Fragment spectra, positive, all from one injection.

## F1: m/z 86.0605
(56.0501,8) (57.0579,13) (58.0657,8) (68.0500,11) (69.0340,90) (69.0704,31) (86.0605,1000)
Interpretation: Precursor loses NH3 to 69.0340, H2O to 68.0500. Small ions: 69.0340 C4H5O+, 68.0500 C4H6N+, 58.0657 C3H8N+, 56.0501 C3H6N+. No formula scored well. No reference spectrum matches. tR 1.2 min. CE 57.

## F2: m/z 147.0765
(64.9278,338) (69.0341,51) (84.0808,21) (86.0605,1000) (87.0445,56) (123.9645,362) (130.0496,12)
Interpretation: Tentatively 4-Ureido-butyric acid, NC(=O)NCCCC(=O)O (C5H10N2O3, [M+H]+). (p = 0.50). tR 1.2 min. CE 57.
Peak formulas, by exact mass: 87.0445 C4H7O2+; 86.0605 C4H8NO+; 69.0341 C4H5O+
Structure candidates for C5H10N2O3 [M+H]+, most likely first: 4-Ureido-butyric acid, NC(=O)NCCCC(=O)O: 0.50; something else: 0.50

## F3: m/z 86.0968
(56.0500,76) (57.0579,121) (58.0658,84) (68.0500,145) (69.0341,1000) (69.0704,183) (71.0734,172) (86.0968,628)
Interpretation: C5H12N+; most likely C5H11N as [M+H]+. No structure assigned. The spectrum may be mixed. tR 1.3 min. CE 57.

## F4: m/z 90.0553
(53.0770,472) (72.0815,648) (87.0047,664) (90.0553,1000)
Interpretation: Ion formula probably C3H8NO2+. This scan alone may not settle the call. Some main peaks are unassigned, so the spectrum may be mixed. tR 1.3 min. CE 57.

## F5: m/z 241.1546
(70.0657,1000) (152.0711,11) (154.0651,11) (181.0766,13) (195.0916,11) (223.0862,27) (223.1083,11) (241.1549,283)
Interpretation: C12H21N2O3+; most likely C12H20N2O3 as [M+H]+. No structure assigned. (p = 0.73). tR 1.3 min. CE 57.
Peak formulas, by exact mass: 241.1549 precursor; 70.0657 C4H8N+
Structure candidates for C12H20N2O3 [M+H]+, most likely first: O=C(NC1(C(=O)O)CCCCC1)C1CCCN1: 0.41; something else: 0.59

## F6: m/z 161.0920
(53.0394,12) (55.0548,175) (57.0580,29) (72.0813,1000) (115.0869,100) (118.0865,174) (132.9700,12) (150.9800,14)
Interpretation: Likely N-carbamoyl-valine, CC(C)C(NC(N)=O)C(=O)O (C6H12N2O3, [M+H]+). (p = 0.80). tR 1.4 min. CE 57.
Peak formulas, by exact mass: 118.0865 C5H12NO2+; 115.0869 C5H11N2O+; 72.0813 C4H10N+ valine immonium; 55.0548 C4H7+
Structure candidates for C6H12N2O3 [M+H]+, most likely first: N-carbamoyl-valine, CC(C)C(NC(N)=O)C(=O)O: 0.80; something else: 0.20

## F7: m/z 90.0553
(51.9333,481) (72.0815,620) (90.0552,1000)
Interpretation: Ion formula probably C3H8NO2+. This scan alone may not settle the call. Some main peaks are unassigned, so the spectrum may be mixed. tR 1.4 min. CE 57.

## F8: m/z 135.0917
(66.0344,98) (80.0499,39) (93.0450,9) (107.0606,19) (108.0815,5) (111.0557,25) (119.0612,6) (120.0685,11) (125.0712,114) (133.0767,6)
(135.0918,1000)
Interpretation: C8H11N2+; most likely C8H10N2 as [M+H]+. No structure assigned. (p = 0.83). tR 1.4 min. CE 57.
Peak formulas, by exact mass: 135.0918 precursor; 120.0685 C7H8N2+•; 119.0612 C7H7N2+; 108.0815 C7H10N+; 107.0606 C6H7N2+; 93.0450 C5H5N2+; 80.0499 C5H6N+; 66.0344 C4H4N+
Structure candidates for C8H10N2 [M+H]+, most likely first: 5,6,7,8-tetrahydroquinoxaline, c1cnc2c(n1)CCCC2: 0.13; 2-Allyl-6-methylpyrazine, C=CCc1cncc(C)n1: 0.06; something else: 0.81

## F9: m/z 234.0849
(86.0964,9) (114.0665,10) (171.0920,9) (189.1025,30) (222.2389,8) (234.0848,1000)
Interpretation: Ion formula C9H13N3NaO3+; adduct and structure open. This ion alone may not settle the call. tR 1.4 min. CE 57.

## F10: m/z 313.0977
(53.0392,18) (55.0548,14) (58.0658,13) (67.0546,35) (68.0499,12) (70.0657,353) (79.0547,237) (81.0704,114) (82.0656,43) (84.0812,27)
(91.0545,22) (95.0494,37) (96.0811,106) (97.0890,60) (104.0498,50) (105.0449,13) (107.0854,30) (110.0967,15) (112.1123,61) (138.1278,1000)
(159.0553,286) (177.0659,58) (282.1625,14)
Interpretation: Small ions: 159.0553 C9H7N2O+, 138.1278 C9H16N+, 112.1123 C7H14N+, 104.0498 C7H6N+, 96.0811 C6H10N+, 81.0704 C6H9+, 79.0547 C6H7+, 70.0657 C4H8N+. Commonly read as 70.0657 (proline immonium), though other structures fit. No formula scored well. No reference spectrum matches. The spectrum may be mixed. tR 1.5 min. CE 57.

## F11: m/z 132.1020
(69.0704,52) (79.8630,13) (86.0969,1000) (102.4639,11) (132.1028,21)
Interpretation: Tentatively Isoleucine, CCC(C)C(N)C(=O)O or a related isomer (C6H13NO2, [M+H]+). (p = 0.53). tR 1.5 min. CE 57.
Peak formulas, by exact mass: 132.1028 precursor; 86.0969 C5H12N+; 69.0704 C5H9+
Structure candidates for C6H13NO2 [M+H]+, most likely first: Isoleucine, CCC(C)C(N)C(=O)O: 0.26; Leucine, CC(C)CC(N)C(=O)O: 0.09; Norleucine, CCCCC(N)C(=O)O: 0.03; something else: 0.62

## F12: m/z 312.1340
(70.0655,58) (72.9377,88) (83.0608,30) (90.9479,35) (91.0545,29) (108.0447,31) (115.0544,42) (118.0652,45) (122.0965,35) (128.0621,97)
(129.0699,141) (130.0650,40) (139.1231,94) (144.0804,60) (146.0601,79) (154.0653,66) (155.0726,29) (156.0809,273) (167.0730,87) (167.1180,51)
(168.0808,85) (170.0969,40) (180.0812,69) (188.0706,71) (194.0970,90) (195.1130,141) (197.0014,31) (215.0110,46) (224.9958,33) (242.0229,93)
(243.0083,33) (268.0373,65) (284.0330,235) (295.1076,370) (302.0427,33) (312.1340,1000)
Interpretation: Ion formula probably C17H18N3O3+. This spectrum alone may not be enough to confirm it. (p = 0.71) The spectrum may be mixed. tR 1.5 min. CE 57.
Peak formulas, by exact mass: 312.1340 precursor; 295.1076 C17H15N2O3+; 194.0970 C14H12N+; 188.0706 C11H10NO2+; 180.0812 C13H10N+; 170.0969 C12H12N+; 168.0808 C12H10N+; 167.0730 C12H9N+•; 156.0809 C11H10N+; 154.0653 C11H8N+; 146.0601 C9H8NO+; 144.0804 C10H10N+; 130.0650 C9H8N+; 129.0699 C10H9+; 128.0621 C10H8+•; 122.0965 C8H12N+; 118.0652 C8H8N+; 115.0544 C9H7+; 108.0447 C6H6NO+; 91.0545 C7H7+; 83.0608 C4H7N2+; 70.0655 C4H8N+

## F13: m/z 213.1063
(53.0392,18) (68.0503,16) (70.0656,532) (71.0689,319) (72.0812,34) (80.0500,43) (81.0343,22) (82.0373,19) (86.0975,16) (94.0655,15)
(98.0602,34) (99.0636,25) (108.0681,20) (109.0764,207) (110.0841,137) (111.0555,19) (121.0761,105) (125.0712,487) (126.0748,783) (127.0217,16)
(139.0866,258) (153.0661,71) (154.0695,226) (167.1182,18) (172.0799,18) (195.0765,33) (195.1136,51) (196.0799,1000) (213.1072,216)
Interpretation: Ion formula C9H14N3O3+; adduct and structure open. What was isolated is the M+1 isotope of that ion. tR 1.5 min. CE 57.

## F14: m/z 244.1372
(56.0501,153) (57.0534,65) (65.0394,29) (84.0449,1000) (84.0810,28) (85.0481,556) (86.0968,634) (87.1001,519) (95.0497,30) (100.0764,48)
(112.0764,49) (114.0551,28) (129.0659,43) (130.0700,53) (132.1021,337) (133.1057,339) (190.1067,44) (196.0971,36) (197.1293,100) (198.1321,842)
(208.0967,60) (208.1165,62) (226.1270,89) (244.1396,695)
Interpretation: Ion formula C11H19N2O4+; adduct and structure open. What was isolated is the M+1 isotope of that ion. tR 1.5 min. CE 57.

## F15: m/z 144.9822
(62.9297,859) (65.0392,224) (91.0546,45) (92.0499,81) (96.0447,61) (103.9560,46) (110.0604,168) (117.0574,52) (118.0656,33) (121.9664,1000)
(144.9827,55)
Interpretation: Likely inorganic or metal-containing ion. This scan alone may not settle the call. (p = 0.78). tR 1.5 min. CE 57.

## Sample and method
Instrument: Thermo Q Exactive HF hybrid Orbitrap
Sample: dose: 20 µM; run type: medium control; medium: Brain Heart Infusion; treatment: Granisetronhydrochloride; material: bacterial growth medium
Title: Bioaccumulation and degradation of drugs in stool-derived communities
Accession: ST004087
